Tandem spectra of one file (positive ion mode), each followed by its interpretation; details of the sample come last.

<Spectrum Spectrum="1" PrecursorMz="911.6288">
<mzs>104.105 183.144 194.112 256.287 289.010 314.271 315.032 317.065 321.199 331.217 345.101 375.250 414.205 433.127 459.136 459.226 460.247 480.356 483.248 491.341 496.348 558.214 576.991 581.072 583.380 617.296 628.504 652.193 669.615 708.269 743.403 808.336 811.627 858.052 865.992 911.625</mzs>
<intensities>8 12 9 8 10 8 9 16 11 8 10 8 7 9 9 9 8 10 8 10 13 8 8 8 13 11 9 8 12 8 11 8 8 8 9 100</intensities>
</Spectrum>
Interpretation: Composition C45H92NaO16+; not identified further. This ion alone may not settle the call. tR 6.2 min.

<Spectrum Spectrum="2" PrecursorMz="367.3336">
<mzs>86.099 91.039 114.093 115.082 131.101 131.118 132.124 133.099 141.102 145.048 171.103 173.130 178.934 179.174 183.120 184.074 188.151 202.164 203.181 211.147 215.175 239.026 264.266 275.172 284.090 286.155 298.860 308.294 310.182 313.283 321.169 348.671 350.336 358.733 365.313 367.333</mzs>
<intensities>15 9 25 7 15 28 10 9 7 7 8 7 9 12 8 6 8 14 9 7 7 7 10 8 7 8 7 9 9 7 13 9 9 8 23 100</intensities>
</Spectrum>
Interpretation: Best ion formula, uncertain: C27H43+. A better scan would help confirm this. tR 6.2 min.

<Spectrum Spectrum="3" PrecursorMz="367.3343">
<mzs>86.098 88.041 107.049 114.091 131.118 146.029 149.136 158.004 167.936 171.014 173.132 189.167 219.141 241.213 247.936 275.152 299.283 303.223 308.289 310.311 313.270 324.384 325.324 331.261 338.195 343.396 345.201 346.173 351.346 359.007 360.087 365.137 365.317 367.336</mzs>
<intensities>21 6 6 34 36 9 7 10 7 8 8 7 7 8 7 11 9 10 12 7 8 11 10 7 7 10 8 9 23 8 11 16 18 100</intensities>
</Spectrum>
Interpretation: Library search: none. No confident formula. Mass differences fit C2H2O to 325.324. Small ions: 86.098 C5H12N+. Often a marker: 86.098 (leucine or isoleucine immonium); isomers are possible. tR 6.2 min.

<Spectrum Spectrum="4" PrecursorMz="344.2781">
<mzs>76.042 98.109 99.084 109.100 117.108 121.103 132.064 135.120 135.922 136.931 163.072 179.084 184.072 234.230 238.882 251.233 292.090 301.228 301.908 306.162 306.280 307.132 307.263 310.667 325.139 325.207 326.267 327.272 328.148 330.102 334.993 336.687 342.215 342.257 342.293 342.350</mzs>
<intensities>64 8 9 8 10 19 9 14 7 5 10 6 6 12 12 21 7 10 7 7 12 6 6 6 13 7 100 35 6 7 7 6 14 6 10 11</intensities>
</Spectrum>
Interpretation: Composition C19H38NO4+; not identified further. Some main peaks are unassigned, so the spectrum may be mixed. tR 6.2 min.

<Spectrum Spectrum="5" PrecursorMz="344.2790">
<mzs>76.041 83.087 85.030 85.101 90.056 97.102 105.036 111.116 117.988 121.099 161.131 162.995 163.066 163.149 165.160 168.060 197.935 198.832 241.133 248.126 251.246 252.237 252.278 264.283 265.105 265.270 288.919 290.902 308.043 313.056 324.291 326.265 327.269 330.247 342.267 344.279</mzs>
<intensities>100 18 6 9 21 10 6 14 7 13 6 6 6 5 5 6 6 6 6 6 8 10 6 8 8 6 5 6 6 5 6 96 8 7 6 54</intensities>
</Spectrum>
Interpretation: Composition C19H38NO4+; not identified further. Class: Carboxylic acids and derivatives. Confidence 0.99. tR 6.2 min.
Peaks:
  344.279 C19H38NO4+ precursor
  326.265 C19H36NO3+ (loss of H2O)
  163.149 C12H19+
  161.131 C12H17+
  111.116 C8H15+
  97.102 C7H13+
  90.056 C3H8NO2+
  85.101 C6H13+
  85.030 C4H5O2+
  83.087 C6H11+

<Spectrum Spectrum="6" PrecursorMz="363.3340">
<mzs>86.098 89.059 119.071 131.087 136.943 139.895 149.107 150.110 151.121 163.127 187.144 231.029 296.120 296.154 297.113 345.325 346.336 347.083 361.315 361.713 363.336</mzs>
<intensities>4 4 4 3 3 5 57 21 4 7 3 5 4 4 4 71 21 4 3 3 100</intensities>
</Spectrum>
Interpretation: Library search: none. Candidate ion formulas, none certain: C23H43N2O+ (score 0.83, explains 50%). The first would be C23H42N2O as [M+H]+. Assuming C23H43N2O+: peaks explained: 345.325 C23H41N2+, 151.121 C9H15N2+, 149.107 C9H13N2+, 131.087 C10H11+, 86.098 C5H12N+. Mass differences fit H2O to 345.325. tR 6.2 min.

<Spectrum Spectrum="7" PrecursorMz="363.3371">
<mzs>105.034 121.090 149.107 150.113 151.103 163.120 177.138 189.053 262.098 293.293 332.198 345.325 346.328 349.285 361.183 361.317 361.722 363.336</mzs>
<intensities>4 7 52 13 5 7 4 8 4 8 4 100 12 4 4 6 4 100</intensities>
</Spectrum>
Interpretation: Likely formula C23H42N2O ([M+H]+, ion C23H43N2O+). Confidence 0.87. tR 6.3 min.
Peaks:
  363.336 C23H43N2O+ precursor
  345.325 C23H41N2+ (loss of H2O)
  293.293 C19H37N2+ (loss of C4H6O)
  177.138 C11H17N2+
  149.107 C9H13N2+
  105.034 C7H5O+

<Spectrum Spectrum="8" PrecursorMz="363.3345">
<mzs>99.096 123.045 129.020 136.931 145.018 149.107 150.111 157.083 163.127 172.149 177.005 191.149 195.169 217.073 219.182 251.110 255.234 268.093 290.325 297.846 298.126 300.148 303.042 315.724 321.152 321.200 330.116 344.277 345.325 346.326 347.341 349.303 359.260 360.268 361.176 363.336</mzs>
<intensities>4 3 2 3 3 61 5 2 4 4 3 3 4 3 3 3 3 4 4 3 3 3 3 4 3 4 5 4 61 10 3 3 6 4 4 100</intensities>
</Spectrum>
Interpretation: Likely formula C23H42N2O ([M+H]+, ion C23H43N2O+). A better scan would help confirm this. Confidence 0.85. tR 6.3 min.
Peaks:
  363.336 C23H43N2O+ precursor
  345.325 C23H41N2+ (loss of H2O)
  149.107 C9H13N2+

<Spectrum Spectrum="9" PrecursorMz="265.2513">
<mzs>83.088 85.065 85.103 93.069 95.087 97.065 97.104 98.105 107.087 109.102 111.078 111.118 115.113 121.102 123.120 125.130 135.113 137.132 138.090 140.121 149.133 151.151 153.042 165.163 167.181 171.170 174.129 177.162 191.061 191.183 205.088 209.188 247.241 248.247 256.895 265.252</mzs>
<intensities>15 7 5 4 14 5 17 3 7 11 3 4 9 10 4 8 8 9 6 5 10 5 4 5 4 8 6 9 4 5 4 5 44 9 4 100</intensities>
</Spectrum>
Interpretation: Composition C18H33O+; not identified further. Class: Fatty Acyls. Confidence 1.00. tR 6.3 min.
Peaks:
  265.252 C18H33O+ precursor
  247.241 C18H31+ (loss of H2O)
  209.188 C14H25O+ (loss of C4H8)
  177.162 C13H21+ (loss of C5H12O)
  165.163 C12H21+
  149.133 C11H17+
  137.132 C10H17+
  121.102 C9H13+
  115.113 C7H15O+
  111.118 C8H15+
  109.102 C8H13+
  107.087 C8H11+
  97.065 C6H9O+
  95.087 C7H11+
  93.069 C7H9+
  85.103 C6H13+
  85.065 C5H9O+

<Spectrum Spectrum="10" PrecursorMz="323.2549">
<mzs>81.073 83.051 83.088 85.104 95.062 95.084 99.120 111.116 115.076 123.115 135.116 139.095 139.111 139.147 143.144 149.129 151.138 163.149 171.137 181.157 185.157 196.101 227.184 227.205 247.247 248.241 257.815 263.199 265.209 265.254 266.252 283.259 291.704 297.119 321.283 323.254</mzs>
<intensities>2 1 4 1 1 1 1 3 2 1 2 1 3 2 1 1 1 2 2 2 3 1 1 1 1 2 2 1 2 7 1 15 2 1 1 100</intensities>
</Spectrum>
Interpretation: Best ion formula, uncertain: C20H35O3+. A better scan would help confirm this. Confidence 0.89. tR 6.3 min.
Peaks:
  323.254 C20H35O3+ precursor
  265.254 C18H33O+ (loss of C2H2O2)
  263.199 C17H27O2+ (loss of C3H8O)
  181.157 C12H21O+
  171.137 C10H19O2+
  163.149 C12H19+
  143.144 C9H19O+
  139.147 C10H19+
  139.111 C9H15O+
  135.116 C10H15+
  123.115 C9H15+
  115.076 C6H11O2+
  111.116 C8H15+
  95.084 C7H11+
Candidates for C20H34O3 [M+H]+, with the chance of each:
  oxiren-2-yl (Z)-octadec-9-enoate, CCCCCCCCC=CCCCCCCCC(=O)OC1=CO1: 0.19
  3-[(E)-hexadec-1-enyl]oxolane-2,5-dione, CCCCCCCCCCCCCCC=CC1CC(=O)OC1=O: 0.09
  3-hexadec-8-enyloxolane-2,5-dione, CCCCCCCC=CCCCCCCCC1CC(=O)OC1=O: 0.03
  other: 0.69

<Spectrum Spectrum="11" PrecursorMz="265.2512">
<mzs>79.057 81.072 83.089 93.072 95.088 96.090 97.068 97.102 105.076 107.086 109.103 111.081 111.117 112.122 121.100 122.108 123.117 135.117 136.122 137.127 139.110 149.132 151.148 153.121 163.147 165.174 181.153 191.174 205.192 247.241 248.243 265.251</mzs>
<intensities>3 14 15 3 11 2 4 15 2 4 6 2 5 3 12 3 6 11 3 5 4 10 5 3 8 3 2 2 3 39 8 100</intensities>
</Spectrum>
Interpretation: Composition C18H33O+; not identified further. Class: Fatty Acyls. Confidence 1.00. tR 6.3 min.
Peaks:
  265.251 C18H33O+ precursor
  247.241 C18H31+ (loss of H2O)
  163.147 C12H19+
  151.148 C11H19+
  149.132 C11H17+
  139.110 C9H15O+
  135.117 C10H15+
  123.117 C9H15+
  121.100 C9H13+
  111.117 C8H15+
  111.081 C7H11O+
  107.086 C8H11+
  97.102 C7H13+

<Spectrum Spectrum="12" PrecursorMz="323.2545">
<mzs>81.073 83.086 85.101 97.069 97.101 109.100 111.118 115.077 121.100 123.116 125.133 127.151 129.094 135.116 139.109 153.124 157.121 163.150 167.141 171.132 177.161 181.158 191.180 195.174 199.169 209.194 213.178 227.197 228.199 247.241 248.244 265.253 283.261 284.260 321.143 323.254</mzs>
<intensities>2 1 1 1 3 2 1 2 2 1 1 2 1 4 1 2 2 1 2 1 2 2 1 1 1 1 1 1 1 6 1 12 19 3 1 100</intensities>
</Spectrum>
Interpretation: Best ion formula, uncertain: C18H36NaO3+. Confidence 0.85. tR 6.3 min.
Peaks:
  323.254 C18H36NaO3+ precursor
  283.261 C18H35O2+ (loss of HNaO)
  265.253 C18H33O+ (loss of H3NaO2)
  199.169 C12H23O2+
  195.174 C13H23O+
  157.121 C9H17O2+
  153.124 C8H18NaO+
  139.109 C7H16NaO+
  125.133 C9H17+
  121.100 C9H13+
  111.118 C8H15+
  109.100 C8H13+
  97.101 C7H13+
  85.101 C6H13+
  83.086 C6H11+

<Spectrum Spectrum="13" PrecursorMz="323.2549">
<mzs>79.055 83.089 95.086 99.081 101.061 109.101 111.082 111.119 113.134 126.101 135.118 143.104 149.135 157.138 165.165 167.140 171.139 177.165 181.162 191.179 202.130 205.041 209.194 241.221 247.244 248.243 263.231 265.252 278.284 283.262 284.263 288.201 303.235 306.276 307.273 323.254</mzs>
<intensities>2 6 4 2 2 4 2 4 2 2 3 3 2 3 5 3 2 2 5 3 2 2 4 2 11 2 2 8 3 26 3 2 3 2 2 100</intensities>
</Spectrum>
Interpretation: Composition C20H35O3+; not identified further. A better scan would help confirm this. Confidence 0.92. tR 6.3 min.
Peaks:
  323.254 C20H35O3+ precursor
  265.252 C18H33O+ (loss of C2H2O2)
  191.179 C14H23+
  177.165 C13H21+
  171.139 C10H19O2+
  165.165 C12H21+
  135.118 C10H15+
  113.134 C8H17+
  111.082 C7H11O+
  109.101 C8H13+
  101.061 C5H9O2+
  99.081 C6H11O+
  95.086 C7H11+
  79.055 C6H7+
Candidates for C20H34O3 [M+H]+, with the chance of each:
  oxiren-2-yl (Z)-octadec-9-enoate, CCCCCCCCC=CCCCCCCCC(=O)OC1=CO1: 0.19
  3-[(E)-hexadec-1-enyl]oxolane-2,5-dione, CCCCCCCCCCCCCCC=CC1CC(=O)OC1=O: 0.09
  3-hexadec-8-enyloxolane-2,5-dione, CCCCCCCC=CCCCCCCCC1CC(=O)OC1=O: 0.03
  other: 0.69

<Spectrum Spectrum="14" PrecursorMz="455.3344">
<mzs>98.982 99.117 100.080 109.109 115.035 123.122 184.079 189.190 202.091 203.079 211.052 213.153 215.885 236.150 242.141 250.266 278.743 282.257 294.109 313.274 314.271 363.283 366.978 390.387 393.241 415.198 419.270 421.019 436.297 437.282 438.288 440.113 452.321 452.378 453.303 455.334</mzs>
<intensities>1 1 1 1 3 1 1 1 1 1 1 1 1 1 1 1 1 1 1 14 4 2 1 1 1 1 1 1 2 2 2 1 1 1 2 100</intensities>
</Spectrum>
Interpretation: Best ion formula, uncertain: C24H48NaO6+. A better scan would help confirm this. Confidence 0.74. tR 6.4 min.
Peaks:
  455.334 C24H48NaO6+ precursor
  363.283 C21H40NaO3+ (loss of C3H8O3)
  313.274 C19H37O3+
  115.035 C3H8NaO3+
  99.117 C7H15+

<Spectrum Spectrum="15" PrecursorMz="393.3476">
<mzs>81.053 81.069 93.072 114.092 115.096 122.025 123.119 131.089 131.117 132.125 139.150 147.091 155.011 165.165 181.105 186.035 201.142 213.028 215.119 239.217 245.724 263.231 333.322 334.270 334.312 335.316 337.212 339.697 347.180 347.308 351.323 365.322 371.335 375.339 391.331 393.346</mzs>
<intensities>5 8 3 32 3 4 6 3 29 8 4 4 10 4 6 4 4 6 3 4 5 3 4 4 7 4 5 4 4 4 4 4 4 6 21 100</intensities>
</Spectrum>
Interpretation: Best ion formula, uncertain: C24H45N2O2+. Confidence 0.56. tR 6.4 min.
Peaks:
  393.346 C24H45N2O2+ precursor
  375.339 C24H43N2O+ (loss of H2O)
  351.323 C23H43O2+ (loss of CH2N2)
  347.308 C22H39N2O+ (loss of C2H6O)
  334.312 C22H40NO+ (loss of C2H5NO)
  334.270 C21H36NO2+ (loss of C3H9N)
  333.322 C22H41N2+ (loss of C2H4O2)
  165.165 C12H21+
  147.091 C9H11N2+
  131.117 C6H15N2O+
  122.025 C6H4NO2+
  114.092 C6H12NO+
  81.069 C6H9+

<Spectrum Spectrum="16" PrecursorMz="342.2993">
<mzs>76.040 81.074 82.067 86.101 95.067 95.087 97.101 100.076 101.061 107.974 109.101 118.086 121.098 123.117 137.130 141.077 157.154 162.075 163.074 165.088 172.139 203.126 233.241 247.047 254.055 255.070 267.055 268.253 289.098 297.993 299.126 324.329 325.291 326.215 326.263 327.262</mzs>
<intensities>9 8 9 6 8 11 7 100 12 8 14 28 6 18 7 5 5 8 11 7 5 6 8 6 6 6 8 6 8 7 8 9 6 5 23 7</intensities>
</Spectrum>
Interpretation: Likely formula C20H39NO3 ([M+H]+, ion C20H40NO3+). Confidence 0.77. tR 6.4 min.
Peaks:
  137.130 C10H17+
  123.117 C9H15+
  118.086 C5H12NO2+
  109.101 C8H13+
  101.061 C5H9O2+
  100.076 C5H10NO+
  97.101 C7H13+
  95.087 C7H11+
  76.040 C2H6NO2+
Candidates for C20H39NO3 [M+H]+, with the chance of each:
  5-(pentadecanoylamino)pentanoic acid, CCCCCCCCCCCCCCC(=O)NCCCCC(=O)O (in silico): 0.06
  other: 0.94

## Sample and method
Source: Homo sapiens
Acquired on: impact
Study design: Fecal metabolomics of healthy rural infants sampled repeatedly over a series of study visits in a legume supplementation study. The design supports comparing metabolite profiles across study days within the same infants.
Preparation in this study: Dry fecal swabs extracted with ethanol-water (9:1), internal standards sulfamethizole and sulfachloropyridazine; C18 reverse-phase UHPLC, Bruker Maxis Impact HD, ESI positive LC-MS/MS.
This injection: material: feces; extract: ethanol-water (9:1); method: C18 reverse phase, ESI positive, Maxis Impact HD; time: day 6; clinical group: healthy
Title: Malawi Legume Study
Tags: Stool, metabolomics
MassIVE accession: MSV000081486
